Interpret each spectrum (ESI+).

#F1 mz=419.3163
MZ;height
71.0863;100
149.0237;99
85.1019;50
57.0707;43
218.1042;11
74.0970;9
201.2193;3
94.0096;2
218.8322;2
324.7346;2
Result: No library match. Ranked ion formulas (unconfirmed): C26H43O4+ 0.86. If right, neutral C26H42O4, [M+H]+. Under C26H43O4+: main product ions: 149.0237 C8H5O3+, 85.1019 C6H13+, 71.0863 C5H11+, 57.0707 C4H9+. Eluted at 408 s.

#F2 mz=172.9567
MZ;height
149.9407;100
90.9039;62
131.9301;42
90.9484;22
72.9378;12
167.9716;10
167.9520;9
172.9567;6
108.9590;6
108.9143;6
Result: Likely inorganic or metal-containing ion. Eluted at 409 s.

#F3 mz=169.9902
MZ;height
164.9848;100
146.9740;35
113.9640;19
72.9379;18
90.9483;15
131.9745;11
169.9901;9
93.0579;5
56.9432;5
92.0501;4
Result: Likely inorganic or metal-containing ion. Eluted at 412 s.

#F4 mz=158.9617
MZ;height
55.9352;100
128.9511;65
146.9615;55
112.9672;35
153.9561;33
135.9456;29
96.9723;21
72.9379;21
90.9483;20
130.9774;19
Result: Likely inorganic or metal-containing ion. Eluted at 412 s.

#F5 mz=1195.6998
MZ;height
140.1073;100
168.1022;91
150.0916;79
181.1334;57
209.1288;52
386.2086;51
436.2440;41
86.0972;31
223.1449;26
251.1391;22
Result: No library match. Formula: undetermined. Fragments with one fitting formula: 150.0916 C9H12NO+, 140.1073 C8H14NO+, 86.0972 C5H12N+. Eluted at 413 s.

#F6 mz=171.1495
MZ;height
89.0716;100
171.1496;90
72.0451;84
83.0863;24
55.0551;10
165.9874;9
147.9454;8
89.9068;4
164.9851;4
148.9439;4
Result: [M+H]+ of C9H18N2O; best candidate, uncertain: 3-Cyclohexyl-1,1-dimethylurea, CN(C)C(=O)NC1CCCCC1. This scan alone may not settle the call. Eluted at 418 s.
Candidates for C9H18N2O [M+H]+, with the chance of each: 3-Cyclohexyl-1,1-dimethylurea, CN(C)C(=O)NC1CCCCC1: 51% | other: 49%
Peaks: m/z 55.0551 C4H7+ | m/z 72.0451 C3H6NO+ (C6H13N lost) | m/z 83.0863 C6H11+ (C3H8N2O lost) | m/z 89.0716 C3H9N2O+ (C6H10 lost) | m/z 171.1496 C9H19N2O+ precursor

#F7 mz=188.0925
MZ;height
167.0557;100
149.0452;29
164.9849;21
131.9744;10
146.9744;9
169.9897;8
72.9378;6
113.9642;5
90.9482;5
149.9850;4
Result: Likely siloxane background ion. Eluted at 418 s.

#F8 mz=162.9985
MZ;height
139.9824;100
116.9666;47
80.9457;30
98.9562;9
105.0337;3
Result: Likely inorganic or metal-containing ion. Eluted at 419 s.

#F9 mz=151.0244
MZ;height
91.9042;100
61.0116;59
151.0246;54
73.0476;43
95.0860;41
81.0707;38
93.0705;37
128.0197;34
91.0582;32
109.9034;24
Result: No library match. Formula: undetermined. Eluted at 423 s.

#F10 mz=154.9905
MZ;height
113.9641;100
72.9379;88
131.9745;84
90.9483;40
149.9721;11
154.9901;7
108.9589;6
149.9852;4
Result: Likely inorganic or metal-containing ion. Eluted at 427 s.

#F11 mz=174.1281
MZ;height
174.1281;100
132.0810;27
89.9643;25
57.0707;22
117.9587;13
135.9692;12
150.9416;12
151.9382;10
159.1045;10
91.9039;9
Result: [M+H]+ of C12H15N, probably 2,2,4-Trimethyl-1,2-dihydroquinoline, CC1=CC(C)(C)Nc2ccccc21. Eluted at 430 s.

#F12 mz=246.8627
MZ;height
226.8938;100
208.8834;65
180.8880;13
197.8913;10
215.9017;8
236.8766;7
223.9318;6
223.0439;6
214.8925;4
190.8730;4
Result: Likely inorganic or metal-containing ion. Eluted at 438 s.

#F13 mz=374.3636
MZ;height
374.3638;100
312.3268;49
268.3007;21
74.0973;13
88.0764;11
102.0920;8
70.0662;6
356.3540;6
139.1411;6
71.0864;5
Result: Tentatively 2-[hexadecyl-[2-(2-hydroxyethoxy)ethyl]amino]ethanol, CCCCCCCCCCCCCCCCN(CCO)CCOCCO or a related isomer (C22H47NO3, [M+H]+). Eluted at 440 s.
Candidates for C22H47NO3 [M+H]+, with the chance of each: 2-[hexadecyl-[2-(2-hydroxyethoxy)ethyl]amino]ethanol, CCCCCCCCCCCCCCCCN(CCO)CCOCCO: 57% | other: 43%
Peaks: m/z 70.0662 C4H8N+ | m/z 71.0864 C5H11+ | m/z 74.0973 C4H12N+ | m/z 88.0764 C4H10NO+ | m/z 102.0920 C5H12NO+ | m/z 268.3007 C18H38N+ | m/z 312.3268 C20H42NO+ (C2H6O2 lost) | m/z 356.3540 C22H46NO2+ (H2O lost) | m/z 374.3638 C22H48NO3+ precursor

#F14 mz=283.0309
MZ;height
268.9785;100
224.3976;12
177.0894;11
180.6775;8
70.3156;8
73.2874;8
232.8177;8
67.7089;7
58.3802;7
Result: Likely inorganic or metal-containing ion. This scan alone may not settle the call. Eluted at 443 s.

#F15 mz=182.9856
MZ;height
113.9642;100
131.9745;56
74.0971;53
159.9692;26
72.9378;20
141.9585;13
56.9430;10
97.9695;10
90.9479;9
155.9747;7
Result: Likely inorganic or metal-containing ion. Eluted at 443 s.

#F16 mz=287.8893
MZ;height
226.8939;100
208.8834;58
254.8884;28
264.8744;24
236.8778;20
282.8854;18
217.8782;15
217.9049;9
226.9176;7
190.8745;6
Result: Likely inorganic or metal-containing ion. Eluted at 446 s.

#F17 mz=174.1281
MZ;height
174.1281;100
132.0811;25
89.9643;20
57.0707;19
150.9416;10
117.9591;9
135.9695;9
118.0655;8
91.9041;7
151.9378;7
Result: [M+H]+ of C12H15N, probably 2,2,4-Trimethyl-1,2-dihydroquinoline, CC1=CC(C)(C)Nc2ccccc21. Eluted at 459 s.

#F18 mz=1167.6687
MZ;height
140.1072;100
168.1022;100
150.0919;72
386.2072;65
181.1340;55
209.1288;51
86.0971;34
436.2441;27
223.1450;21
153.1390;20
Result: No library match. Formula: undetermined. Fragments with one fitting formula: 153.1390 C9H17N2+, 150.0919 C9H12NO+, 140.1072 C8H14NO+, 86.0971 C5H12N+. Eluted at 459 s.

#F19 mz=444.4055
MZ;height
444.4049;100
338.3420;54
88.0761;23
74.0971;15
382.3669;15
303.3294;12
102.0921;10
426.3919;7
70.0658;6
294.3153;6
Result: Ion C26H54NO4+, likely [M+H]+ of C26H53NO4; structure open. Eluted at 463 s.

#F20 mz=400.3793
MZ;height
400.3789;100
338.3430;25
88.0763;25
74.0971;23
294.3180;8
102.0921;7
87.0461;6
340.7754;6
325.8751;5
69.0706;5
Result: Ion formula probably C24H50NO3+. Eluted at 465 s.
Candidates for C24H49NO3 [M+H]+, with the chance of each: CCCCCCCCC=CCCCCCCCCN(CCO)CCOCCO: 11% | other: 89%
Peaks: m/z 69.0706 C5H9+ | m/z 74.0971 C4H12N+ | m/z 88.0763 C4H10NO+ | m/z 102.0921 C5H12NO+ | m/z 338.3430 C22H44NO+ (C2H6O2 lost) | m/z 400.3789 C24H50NO3+ precursor

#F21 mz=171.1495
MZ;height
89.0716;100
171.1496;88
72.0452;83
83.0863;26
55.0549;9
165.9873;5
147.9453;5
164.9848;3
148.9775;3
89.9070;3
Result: Ion C9H19N2O+, likely [M+H]+ of C9H18N2O; structure open. Eluted at 466 s.
Candidates for C9H18N2O [M+H]+, with the chance of each: 3-Cyclohexyl-1,1-dimethylurea, CN(C)C(=O)NC1CCCCC1: 24% | other: 76%
Peaks: m/z 55.0549 C4H7+ | m/z 72.0452 C3H6NO+ (C6H13N lost) | m/z 83.0863 C6H11+ (C3H8N2O lost) | m/z 89.0716 C3H9N2O+ (C6H10 lost) | m/z 171.1496 C9H19N2O+ precursor

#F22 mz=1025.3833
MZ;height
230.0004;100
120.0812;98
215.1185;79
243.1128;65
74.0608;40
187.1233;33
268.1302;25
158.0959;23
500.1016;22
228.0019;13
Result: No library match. Formula: undetermined. Fragments with one fitting formula: 120.0812 C8H10N+, 74.0608 C3H8NO+. Eluted at 467 s.

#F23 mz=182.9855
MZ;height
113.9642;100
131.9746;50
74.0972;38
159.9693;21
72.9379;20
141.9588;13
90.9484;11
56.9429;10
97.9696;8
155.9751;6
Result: Likely inorganic or metal-containing ion. Eluted at 470 s.

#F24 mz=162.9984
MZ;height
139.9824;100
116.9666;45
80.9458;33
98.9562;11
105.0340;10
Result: Likely inorganic or metal-containing ion. Eluted at 476 s.

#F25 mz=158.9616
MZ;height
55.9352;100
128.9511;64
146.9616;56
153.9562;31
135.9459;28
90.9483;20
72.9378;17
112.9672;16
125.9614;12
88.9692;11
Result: Likely inorganic or metal-containing ion. Eluted at 478 s.

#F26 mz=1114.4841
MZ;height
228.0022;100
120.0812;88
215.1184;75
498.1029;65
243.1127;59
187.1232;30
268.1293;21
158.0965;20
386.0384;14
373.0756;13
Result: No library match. Formula: undetermined. Fragments with one fitting formula: 120.0812 C8H10N+. Eluted at 481 s.

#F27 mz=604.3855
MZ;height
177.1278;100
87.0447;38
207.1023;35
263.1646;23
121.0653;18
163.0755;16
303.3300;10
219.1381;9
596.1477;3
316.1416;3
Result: [M+NH4]+ of C34H50O8, probably Cc1cc(CCC(=O)OCCOCCOCCOC(=O)CCc2cc(C)c(O)c(C(C)(C)C)c2)cc(C(C)(C)C)c1O. Eluted at 481 s.
Candidates for C34H50O8 [M+NH4]+, with the chance of each: Cc1cc(CCC(=O)OCCOCCOCCOC(=O)CCc2cc(C)c(O)c(C(C)(C)C)c2)cc(C(C)(C)C)c1O: 71% | other: 29%
Peaks: m/z 87.0447 C4H7O2+ | m/z 121.0653 C8H9O+ | m/z 163.0755 C10H11O2+ | m/z 177.1278 C12H17O+ (piece *Cc1cc(C)c(O)c(C(C)(C)C)c1) | m/z 207.1023 C12H15O3+ | m/z 219.1381 C14H19O2+ (piece *C(=O)CCc1cc(C)c(O)c(C(C)(C)C)c1) | m/z 263.1646 C16H23O3+ (piece *CCOC(=O)CCc1cc(C)c(O)c(C(C)(C)C)c1)

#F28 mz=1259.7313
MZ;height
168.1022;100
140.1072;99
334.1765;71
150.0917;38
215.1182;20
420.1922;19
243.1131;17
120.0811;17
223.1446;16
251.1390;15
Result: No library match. Formula: undetermined. Fragments with one fitting formula: 150.0917 C9H12NO+, 140.1072 C8H14NO+, 120.0811 C8H10N+. Eluted at 490 s.

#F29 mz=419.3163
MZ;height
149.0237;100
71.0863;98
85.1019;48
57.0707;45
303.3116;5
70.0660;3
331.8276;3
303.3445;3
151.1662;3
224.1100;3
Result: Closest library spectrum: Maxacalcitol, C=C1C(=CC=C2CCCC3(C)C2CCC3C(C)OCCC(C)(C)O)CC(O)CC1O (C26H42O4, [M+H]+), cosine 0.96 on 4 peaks; too weak to name it. Ranked ion formulas (unconfirmed): C26H43O4+ 0.91. If right, neutral C26H42O4, [M+H]+. Under C26H43O4+: assigned ions: 149.0237 C8H5O3+, 85.1019 C6H13+, 71.0863 C5H11+, 57.0707 C4H9+. Eluted at 494 s.

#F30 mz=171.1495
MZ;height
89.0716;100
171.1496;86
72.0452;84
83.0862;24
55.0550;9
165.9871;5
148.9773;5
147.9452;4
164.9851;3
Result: Ion C9H19N2O+, likely [M+H]+ of C9H18N2O; structure open. Eluted at 497 s.
Candidates for C9H18N2O [M+H]+, with the chance of each: 3-Cyclohexyl-1,1-dimethylurea, CN(C)C(=O)NC1CCCCC1: 24% | other: 76%
Peaks: m/z 55.0550 C4H7+ | m/z 72.0452 C3H6NO+ (C6H13N lost) | m/z 83.0862 C6H11+ (C3H8N2O lost) | m/z 89.0716 C3H9N2O+ (C6H10 lost) | m/z 171.1496 C9H19N2O+ precursor

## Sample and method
Instrument: Q Exactive HF
Preparation in this study: Methanol extract or standards injected on Kinetex C18 micro-flow column (150x1 mm) with water/acetonitrile 0.1% formic acid gradient; post-column ammonium acetate make-up and chymotrypsin infusion; Q Exactive HF, positive mode.
Run details: run type: standard
Title: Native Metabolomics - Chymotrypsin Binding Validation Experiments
Tags: Native Metabolomics, Protease Binder, Protein-Metabolite Interaction
MassIVE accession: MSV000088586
